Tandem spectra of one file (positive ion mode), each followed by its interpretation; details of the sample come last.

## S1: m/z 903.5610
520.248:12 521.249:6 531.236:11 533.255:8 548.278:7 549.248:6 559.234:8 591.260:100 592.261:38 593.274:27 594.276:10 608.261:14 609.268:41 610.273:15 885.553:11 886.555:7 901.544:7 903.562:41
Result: C55H75N4O7+; most likely C55H74N4O7 as [M+H]+. No structure assigned. Likely class: Tetrapyrroles and derivatives. Eluted at 9.9 min.
Assigned peaks: 520.248: C34H34NO4+; 549.248: C33H33N4O4+; 559.234: C34H31N4O4+; 591.260: C35H35N4O5+; 593.274: C35H37N4O5+; 608.261: C37H38NO7+; 609.268: C35H37N4O6+; 885.553: C55H73N4O6+; 903.562: precursor

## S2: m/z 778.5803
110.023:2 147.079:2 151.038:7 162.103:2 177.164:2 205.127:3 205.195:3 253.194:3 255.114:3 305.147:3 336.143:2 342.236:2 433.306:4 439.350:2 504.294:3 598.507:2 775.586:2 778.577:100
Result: Best ion formula, uncertain: C43H81NNaO9+. A better scan would help confirm this. Eluted at 9.3 min.
Assigned peaks: 110.023: C5H4NO2+; 147.079: C8H12NaO+; 151.038: C8H7O3+; 162.103: C11H14O+•; 177.164: C13H21+; 205.195: C15H25+; 253.194: C19H25+; 778.577: precursor

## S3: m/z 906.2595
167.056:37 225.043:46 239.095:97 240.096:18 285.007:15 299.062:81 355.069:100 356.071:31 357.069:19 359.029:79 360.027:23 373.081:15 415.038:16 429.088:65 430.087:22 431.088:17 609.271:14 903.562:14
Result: Reads as siloxane background ion. Eluted at 10.0 min.

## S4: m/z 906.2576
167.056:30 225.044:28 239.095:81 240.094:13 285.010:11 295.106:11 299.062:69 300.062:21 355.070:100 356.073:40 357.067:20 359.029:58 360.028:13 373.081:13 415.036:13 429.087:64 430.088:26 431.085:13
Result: Reads as siloxane background ion. Eluted at 10.0 min.

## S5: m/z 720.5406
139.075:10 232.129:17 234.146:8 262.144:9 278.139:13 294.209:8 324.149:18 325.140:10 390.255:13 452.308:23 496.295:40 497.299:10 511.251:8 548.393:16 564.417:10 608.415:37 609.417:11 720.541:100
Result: No confident match or formula. Eluted at 9.7 min.

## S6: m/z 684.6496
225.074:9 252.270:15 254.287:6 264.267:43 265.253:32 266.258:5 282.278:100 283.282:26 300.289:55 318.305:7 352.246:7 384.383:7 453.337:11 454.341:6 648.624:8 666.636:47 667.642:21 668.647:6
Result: Tentatively the lipid Cer 42:0;O4 (C42H85NO5, [M+H]+). Eluted at 9.3 min.
Assigned peaks: 264.267: C18H34N+; 265.253: C18H33O+; 282.278: C18H36NO+; 300.289: C18H38NO2+; 384.383: C24H50NO2+; 666.636: C42H84NO4+

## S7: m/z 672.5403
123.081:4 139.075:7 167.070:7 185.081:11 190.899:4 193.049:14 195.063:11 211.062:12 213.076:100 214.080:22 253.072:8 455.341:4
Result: Best ion formula, uncertain: C38H74NO8+. Eluted at 9.3 min.
Assigned peaks: 123.081: C8H11O+; 139.075: C8H11O2+; 167.070: C9H11O3+; 185.081: C9H13O4+; 193.049: C10H9O4+; 213.076: C10H13O5+; 253.072: C12H13O6+

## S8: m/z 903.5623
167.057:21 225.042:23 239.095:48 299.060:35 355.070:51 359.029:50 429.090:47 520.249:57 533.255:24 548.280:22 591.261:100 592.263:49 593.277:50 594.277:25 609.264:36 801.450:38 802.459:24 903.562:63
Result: Best ion formula, uncertain: C55H75N4O7+. Eluted at 9.9 min.
Assigned peaks: 167.057: C6H7N4O2+; 225.042: C13H7NO3+•; 239.095: C15H13NO2+•; 355.070: C21H11N2O4+; 520.249: C34H34NO4+; 548.280: C36H38NO4+; 591.261: C35H35N4O5+; 593.277: C35H37N4O5+; 801.450: C50H61N2O7+; 903.562: precursor

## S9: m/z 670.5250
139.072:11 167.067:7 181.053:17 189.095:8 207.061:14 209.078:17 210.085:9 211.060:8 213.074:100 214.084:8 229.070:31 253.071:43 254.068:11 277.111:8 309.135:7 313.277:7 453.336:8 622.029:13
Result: C38H72NO8+; most likely C38H68O8 as [M+NH4]+. No structure assigned. A better scan would help confirm this. Eluted at 9.3 min.
Chance of each structure for C38H68O8 [M+NH4]+: 0.15 CCCCCCCCCCCCC(O)C1CCC(C(O)CCCC2OC(C)(C)OC2CCCCCC(O)CC2=CC(C)OC2=O)O1; 0.09 CCCCCCCCCCCCC(O)C1CCC(C(O)CCC2CC(CCCCCC(O)CC3=CC(C)OC3=O)OC(C)(C)O2)O1; 0.07 CCCCCCCCCCCCC1OC(C)(C)OC1CCC(O)C1CCC(CC(O)CCCCCC(O)CC2=CC(C)OC2=O)O1; 0.04 CCCCCCCCCCCCC(O)C1CCC(C(O)CCC(O)C2CCC(CCCCCCC(O)CC3=CC(C)OC3=O)O2)O1; 0.65 not listed
Assigned peaks: 211.060: C10H11O5+; 213.074: C10H13O5+; 229.070: C10H13O6+; 253.071: C12H13O6+

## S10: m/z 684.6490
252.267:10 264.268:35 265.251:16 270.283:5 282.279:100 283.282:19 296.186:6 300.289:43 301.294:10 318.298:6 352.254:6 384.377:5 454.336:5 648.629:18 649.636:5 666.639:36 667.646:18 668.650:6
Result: Tentatively the lipid Cer 42:0;O4 (C42H85NO5, [M+H]+). Eluted at 9.3 min.
Assigned peaks: 252.267: C17H34N+; 264.268: C18H34N+; 265.251: C18H33O+; 282.279: C18H36NO+; 300.289: C18H38NO2+; 318.298: C18H40NO3+; 648.629: C42H82NO3+; 666.639: C42H84NO4+

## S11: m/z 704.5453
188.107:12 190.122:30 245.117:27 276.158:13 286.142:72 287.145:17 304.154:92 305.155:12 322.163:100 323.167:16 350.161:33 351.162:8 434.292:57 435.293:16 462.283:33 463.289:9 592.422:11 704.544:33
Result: Candidate ion formulas, none certain: C42H74NO7+ (86% of fragment height). If right, neutral C42H73NO7, [M+H]+. If C42H74NO7+: fragment formulas: 592.422 C34H58NO7+, 462.283 C26H40NO6+, 434.292 C25H40NO5+, 350.161 C18H24NO6+, 322.163 C17H24NO5+, 304.154 C17H22NO4+, 286.142 C17H20NO3+, 276.158 C16H22NO3+, 245.117 C15H17O3+, 190.122 C12H16NO+, 188.107 C12H14NO+. Eluted at 10.0 min.

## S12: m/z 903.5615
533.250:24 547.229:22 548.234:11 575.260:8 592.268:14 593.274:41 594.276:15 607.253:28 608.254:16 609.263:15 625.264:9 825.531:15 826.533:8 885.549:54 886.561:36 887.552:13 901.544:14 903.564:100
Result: C55H75N4O7+; most likely C55H74N4O7 as [M+H]+. No structure assigned. Likely class: Tetrapyrroles and derivatives. Eluted at 9.5 min.
Assigned peaks: 533.250: C32H37O7+; 547.229: C30H33N3O7+•; 575.260: C32H37N3O7+•; 592.268: C37H38NO6+; 593.274: C35H37N4O5+; 607.253: C35H35N4O6+; 608.254: C36H36N2O7+•; 625.264: C35H37N4O7+; 825.531: C53H69N4O4+; 826.533: C50H72N3O7+; 885.549: C55H73N4O6+; 886.561: C55H74N4O6+•; 903.564: precursor

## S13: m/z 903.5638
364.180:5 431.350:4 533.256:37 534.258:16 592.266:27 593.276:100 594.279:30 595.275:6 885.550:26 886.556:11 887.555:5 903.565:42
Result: Best ion formula, uncertain: C55H75N4O7+. Eluted at 9.2 min.
Assigned peaks: 364.180: C25H22N3+; 533.256: C33H33N4O3+; 592.266: C37H38NO6+; 593.276: C35H37N4O5+; 885.550: C55H73N4O6+; 886.556: C55H74N4O6+•; 903.565: precursor

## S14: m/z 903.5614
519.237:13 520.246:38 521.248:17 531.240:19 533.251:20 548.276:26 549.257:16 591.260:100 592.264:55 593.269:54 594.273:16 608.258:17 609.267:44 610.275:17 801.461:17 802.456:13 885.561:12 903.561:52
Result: C55H75N4O7+; most likely C55H74N4O7 as [M+H]+. No structure assigned. Likely class: Tetrapyrroles and derivatives. Eluted at 9.9 min.
Assigned peaks: 533.251: C32H37O7+; 548.276: C31H38N3O6+; 549.257: C31H37N2O7+; 591.260: C35H35N4O5+; 801.461: C49H61N4O6+; 802.456: C50H62N2O7+•

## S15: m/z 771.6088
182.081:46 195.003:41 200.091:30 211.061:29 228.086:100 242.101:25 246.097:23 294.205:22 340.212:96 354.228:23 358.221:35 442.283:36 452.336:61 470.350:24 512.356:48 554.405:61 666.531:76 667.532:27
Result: C43H83N2O9+; most likely C43H79NO9 as [M+NH4]+. No structure assigned. Eluted at 9.2 min.
Assigned peaks: 182.081: C9H12NO3+; 200.091: C9H14NO4+; 211.061: C10H11O5+; 228.086: C10H14NO5+; 246.097: C10H16NO6+; 294.205: C17H28NO3+; 340.212: C18H30NO5+; 354.228: C19H32NO5+; 358.221: C18H32NO6+; 452.336: C26H46NO5+; 470.350: C26H48NO6+; 512.356: C28H50NO7+; 554.405: C31H56NO7+; 666.531: C39H72NO7+

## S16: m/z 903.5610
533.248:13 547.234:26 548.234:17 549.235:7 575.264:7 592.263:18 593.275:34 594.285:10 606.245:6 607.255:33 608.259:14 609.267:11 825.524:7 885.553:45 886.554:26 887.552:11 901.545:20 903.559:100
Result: C55H75N4O7+; most likely C55H74N4O7 as [M+H]+. No structure assigned. Likely class: Tetrapyrroles and derivatives. Eluted at 9.5 min.
Assigned peaks: 547.234: C33H31N4O4+; 575.264: C35H35N4O4+; 593.275: C35H37N4O5+; 594.285: C37H40NO6+; 606.245: C35H34N4O6+•; 607.255: C35H35N4O6+; 609.267: C35H37N4O6+; 825.524: C54H69N2O5+; 885.553: C55H73N4O6+; 903.559: precursor

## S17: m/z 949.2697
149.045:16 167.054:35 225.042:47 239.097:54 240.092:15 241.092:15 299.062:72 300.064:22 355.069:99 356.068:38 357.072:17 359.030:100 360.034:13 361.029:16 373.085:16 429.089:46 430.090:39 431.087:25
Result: Reads as siloxane background ion. Eluted at 10.1 min.

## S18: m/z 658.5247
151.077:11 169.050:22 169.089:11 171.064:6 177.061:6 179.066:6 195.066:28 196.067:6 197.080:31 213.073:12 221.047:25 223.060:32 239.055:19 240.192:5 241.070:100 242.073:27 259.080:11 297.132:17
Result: Best ion formula, uncertain: C37H72NO8+. Eluted at 9.1 min.
Assigned peaks: 169.050: C8H9O4+; 169.089: C12H11N+•; 171.064: C8H11O4+; 195.066: C10H11O4+; 197.080: C10H13O4+; 223.060: C11H11O5+; 239.055: C11H11O6+; 241.070: C11H13O6+; 259.080: C11H15O7+; 297.132: C15H21O6+

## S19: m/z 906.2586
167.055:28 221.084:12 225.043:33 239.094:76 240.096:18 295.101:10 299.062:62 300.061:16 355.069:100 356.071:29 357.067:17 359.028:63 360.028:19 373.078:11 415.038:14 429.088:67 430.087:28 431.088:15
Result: Reads as siloxane background ion. Eluted at 10.2 min.

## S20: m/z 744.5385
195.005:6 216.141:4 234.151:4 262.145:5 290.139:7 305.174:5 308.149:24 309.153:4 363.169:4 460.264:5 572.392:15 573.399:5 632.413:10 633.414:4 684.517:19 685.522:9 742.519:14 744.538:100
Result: Losses from the precursor: C2H4O2 to 684.517. Eluted at 9.3 min.

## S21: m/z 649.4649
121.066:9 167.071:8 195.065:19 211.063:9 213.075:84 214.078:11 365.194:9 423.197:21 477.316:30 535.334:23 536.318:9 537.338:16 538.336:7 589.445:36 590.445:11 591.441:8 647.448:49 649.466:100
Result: Losses from the precursor: C2H4O2 to 589.445. By mass alone: 167.071 C9H11O3+. Eluted at 9.3 min.

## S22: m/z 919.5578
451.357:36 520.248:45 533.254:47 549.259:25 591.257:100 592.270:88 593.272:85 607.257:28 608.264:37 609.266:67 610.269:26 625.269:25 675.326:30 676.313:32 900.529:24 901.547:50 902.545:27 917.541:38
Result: Best ion formula, uncertain: C55H75N4O8+. Eluted at 9.1 min.
Assigned peaks: 451.357: C31H47O2+; 520.248: C34H34NO4+; 549.259: C31H37N2O7+; 592.270: C37H38NO6+; 607.257: C35H35N4O6+; 608.264: C37H38NO7+; 625.269: C37H39NO8+•; 676.313: C41H44N2O7+•; 901.547: C55H73N4O7+

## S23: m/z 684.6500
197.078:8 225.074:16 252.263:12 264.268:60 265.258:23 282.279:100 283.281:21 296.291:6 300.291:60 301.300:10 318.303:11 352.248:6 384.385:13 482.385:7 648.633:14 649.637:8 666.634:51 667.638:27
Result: Probably Cer 42:0;O4, C42H85NO5, as [M+H]+. A better scan would help confirm this. Eluted at 9.3 min.
Assigned peaks: 264.268: C18H34N+; 282.279: C18H36NO+; 300.291: C18H38NO2+

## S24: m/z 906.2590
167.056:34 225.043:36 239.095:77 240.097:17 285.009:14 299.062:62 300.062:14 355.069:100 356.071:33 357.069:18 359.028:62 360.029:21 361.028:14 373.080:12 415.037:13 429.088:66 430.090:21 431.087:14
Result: Reads as siloxane background ion. Eluted at 10.1 min.

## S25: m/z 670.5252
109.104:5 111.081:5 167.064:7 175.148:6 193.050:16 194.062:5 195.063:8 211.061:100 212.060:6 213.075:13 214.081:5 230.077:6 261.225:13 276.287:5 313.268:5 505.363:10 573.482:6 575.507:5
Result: C38H72NO8+; most likely C38H68O8 as [M+NH4]+. No structure assigned. A better scan would help confirm this. Eluted at 9.4 min.
Chance of each structure for C38H68O8 [M+NH4]+: 0.15 CCCCCCCCCCCCC(O)C1CCC(C(O)CCCC2OC(C)(C)OC2CCCCCC(O)CC2=CC(C)OC2=O)O1; 0.09 CCCCCCCCCCCCC(O)C1CCC(C(O)CCC2CC(CCCCCC(O)CC3=CC(C)OC3=O)OC(C)(C)O2)O1; 0.07 CCCCCCCCCCCCC1OC(C)(C)OC1CCC(O)C1CCC(CC(O)CCCCCC(O)CC2=CC(C)OC2=O)O1; 0.04 CCCCCCCCCCCCC(O)C1CCC(C(O)CCC(O)C2CCC(CCCCCCC(O)CC3=CC(C)OC3=O)O2)O1; 0.65 not listed
Assigned peaks: 111.081: C7H11O+; 175.148: C13H19+; 193.050: C10H9O4+; 211.061: C10H11O5+; 213.075: C10H13O5+

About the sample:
Organism: Atta texana
Mass spectrometer: maXis
Extract: dichloromethane-methanol (2:1)
Setting: fungus garden layer B
Material: fungus garden
Method: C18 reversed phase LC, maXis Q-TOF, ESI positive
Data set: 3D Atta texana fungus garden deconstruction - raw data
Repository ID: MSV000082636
